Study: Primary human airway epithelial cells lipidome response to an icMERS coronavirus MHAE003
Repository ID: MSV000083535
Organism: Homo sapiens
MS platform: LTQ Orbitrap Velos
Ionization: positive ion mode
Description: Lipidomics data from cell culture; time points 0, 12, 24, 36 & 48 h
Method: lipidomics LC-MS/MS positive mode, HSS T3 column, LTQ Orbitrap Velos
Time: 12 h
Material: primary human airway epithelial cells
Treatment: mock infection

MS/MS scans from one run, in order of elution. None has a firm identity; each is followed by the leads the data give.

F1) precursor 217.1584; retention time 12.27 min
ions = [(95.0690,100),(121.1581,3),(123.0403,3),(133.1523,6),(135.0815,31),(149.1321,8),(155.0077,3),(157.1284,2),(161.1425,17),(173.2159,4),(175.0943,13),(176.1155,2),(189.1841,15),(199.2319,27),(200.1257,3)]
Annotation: Ion formula probably C15H21O+. A better scan would help confirm this. Some main peaks are unassigned, so the spectrum may be mixed.

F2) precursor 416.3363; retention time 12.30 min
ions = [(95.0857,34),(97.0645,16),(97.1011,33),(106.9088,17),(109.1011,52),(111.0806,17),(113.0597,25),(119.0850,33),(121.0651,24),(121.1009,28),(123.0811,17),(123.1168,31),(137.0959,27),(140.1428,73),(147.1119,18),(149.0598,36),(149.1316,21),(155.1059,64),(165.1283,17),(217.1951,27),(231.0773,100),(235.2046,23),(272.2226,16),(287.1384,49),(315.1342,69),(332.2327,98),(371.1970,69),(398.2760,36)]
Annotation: By mass alone: 149.1316 C11H17+, 147.1119 C6H15N2O2+, 140.1428 C9H18N+, 123.1168 C9H15+, 123.0811 C8H11O+, 121.1009 C9H13+, 121.0651 C8H9O+, 119.0850 C9H11+, 113.0597 C6H9O2+, 111.0806 C7H11O+, 109.1011 C8H13+, 97.1011 C7H13+, 95.0857 C7H11+. No confident formula. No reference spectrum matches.

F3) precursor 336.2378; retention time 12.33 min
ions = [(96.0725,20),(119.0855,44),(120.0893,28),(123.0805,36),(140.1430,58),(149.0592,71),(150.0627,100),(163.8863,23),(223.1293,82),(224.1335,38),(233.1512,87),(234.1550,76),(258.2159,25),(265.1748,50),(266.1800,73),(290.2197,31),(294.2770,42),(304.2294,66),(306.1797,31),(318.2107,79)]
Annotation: By mass alone: 140.1430 C9H18N+, 123.0805 C8H11O+, 119.0855 C9H11+. No confident formula. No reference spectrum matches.
